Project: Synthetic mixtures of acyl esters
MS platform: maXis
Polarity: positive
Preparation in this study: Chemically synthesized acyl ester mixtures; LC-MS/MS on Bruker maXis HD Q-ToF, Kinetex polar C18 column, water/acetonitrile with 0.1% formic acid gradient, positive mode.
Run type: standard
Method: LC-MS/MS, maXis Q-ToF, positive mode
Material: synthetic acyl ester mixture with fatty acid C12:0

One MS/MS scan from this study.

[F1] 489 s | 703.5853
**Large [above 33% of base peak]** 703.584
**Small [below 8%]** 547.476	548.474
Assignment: Ion formula probably C42H80NaO6+. This scan alone may not settle the call.
